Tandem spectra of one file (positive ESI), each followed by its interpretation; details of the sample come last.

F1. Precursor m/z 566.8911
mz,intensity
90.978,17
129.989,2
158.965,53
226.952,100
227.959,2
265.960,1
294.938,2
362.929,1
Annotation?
Reads as inorganic or metal-containing ion. Retention 11.8 min.

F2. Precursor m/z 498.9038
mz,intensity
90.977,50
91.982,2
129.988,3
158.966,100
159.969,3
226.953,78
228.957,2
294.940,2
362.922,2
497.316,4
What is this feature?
Reads as salt cluster ion (C7H3O10F6Na6+). Retention 11.5 min.

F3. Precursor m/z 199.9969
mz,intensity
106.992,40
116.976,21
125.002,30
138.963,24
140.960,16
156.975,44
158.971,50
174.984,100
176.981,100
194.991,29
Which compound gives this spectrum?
Reads as inorganic or metal-containing ion. Retention 12.5 min.

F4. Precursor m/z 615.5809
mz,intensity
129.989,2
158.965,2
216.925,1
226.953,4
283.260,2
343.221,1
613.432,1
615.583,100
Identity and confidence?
Reads as inorganic or metal-containing ion. Retention 11.8 min.

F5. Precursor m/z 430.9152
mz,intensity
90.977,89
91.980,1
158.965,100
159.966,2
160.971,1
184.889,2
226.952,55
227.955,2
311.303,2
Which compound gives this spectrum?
Reads as inorganic or metal-containing ion. Retention 12.2 min.

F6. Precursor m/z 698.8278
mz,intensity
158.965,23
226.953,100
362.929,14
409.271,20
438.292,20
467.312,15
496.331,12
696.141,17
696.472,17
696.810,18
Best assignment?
Reads as inorganic or metal-containing ion. This scan alone may not settle the call. Retention 11.9 min.

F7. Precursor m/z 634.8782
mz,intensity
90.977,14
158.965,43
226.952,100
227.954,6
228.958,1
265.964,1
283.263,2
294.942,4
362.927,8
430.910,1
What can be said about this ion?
Reads as inorganic or metal-containing ion. Retention 12.0 min.

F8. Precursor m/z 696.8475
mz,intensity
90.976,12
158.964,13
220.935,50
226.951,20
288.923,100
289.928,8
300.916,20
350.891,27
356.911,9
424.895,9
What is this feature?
Reads as inorganic or metal-containing ion. Retention 12.2 min.

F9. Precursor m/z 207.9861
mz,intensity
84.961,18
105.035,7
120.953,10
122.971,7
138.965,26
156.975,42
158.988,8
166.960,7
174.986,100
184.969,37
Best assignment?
Reads as inorganic or metal-containing ion. Retention 12.5 min.

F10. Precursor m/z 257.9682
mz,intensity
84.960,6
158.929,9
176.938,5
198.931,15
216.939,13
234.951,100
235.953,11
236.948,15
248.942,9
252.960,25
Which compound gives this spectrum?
Reads as inorganic or metal-containing ion. Retention 12.5 min.

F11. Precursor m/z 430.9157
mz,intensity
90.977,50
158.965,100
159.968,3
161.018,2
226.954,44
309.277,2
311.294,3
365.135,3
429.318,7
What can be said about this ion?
Reads as inorganic or metal-containing ion. Retention 11.8 min.

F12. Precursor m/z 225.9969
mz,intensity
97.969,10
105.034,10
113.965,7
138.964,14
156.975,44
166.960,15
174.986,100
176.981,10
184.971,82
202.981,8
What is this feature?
Reads as inorganic or metal-containing ion. Retention 12.5 min.

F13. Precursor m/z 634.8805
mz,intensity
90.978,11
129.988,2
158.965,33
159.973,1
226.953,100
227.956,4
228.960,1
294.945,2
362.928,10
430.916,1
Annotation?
Reads as inorganic or metal-containing ion. Retention 11.4 min.

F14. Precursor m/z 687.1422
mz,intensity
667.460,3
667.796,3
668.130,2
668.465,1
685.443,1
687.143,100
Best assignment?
Reads as inorganic or metal-containing ion. This scan alone may not settle the call. Retention 11.5 min.

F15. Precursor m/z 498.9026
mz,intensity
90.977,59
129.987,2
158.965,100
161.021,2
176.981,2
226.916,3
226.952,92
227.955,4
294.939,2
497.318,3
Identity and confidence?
Reads as salt cluster ion (C7H3O10F6Na6+). Retention 11.9 min.

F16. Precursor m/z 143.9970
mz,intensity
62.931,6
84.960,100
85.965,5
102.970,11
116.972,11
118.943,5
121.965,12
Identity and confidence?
Reads as inorganic or metal-containing ion. Retention 12.3 min.

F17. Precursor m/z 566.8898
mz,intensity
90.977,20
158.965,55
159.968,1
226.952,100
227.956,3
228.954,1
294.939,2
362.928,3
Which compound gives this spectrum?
Reads as inorganic or metal-containing ion. Retention 12.2 min.

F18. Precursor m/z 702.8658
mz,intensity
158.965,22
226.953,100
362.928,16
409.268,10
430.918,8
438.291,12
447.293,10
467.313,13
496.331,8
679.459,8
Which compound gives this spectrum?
Reads as salt cluster ion (C7H14O21P2Na9+). This scan alone may not settle the call. Retention 11.9 min.

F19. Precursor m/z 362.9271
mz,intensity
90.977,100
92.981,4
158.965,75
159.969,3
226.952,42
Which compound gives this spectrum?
Reads as inorganic or metal-containing ion. Retention 12.1 min.

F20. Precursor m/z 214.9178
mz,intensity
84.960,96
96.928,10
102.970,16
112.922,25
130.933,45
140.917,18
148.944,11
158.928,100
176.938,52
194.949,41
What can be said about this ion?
Reads as inorganic or metal-containing ion. Retention 12.3 min.

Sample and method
Organism: Homo sapiens
MS platform: impact
Sample metadata: material: feces; method: C18 reverse phase, positive ESI, Bruker Maxis Impact; clinical group: healthy; extract: methanol-water (1:1)
Study: SEED Grants - - Fecal
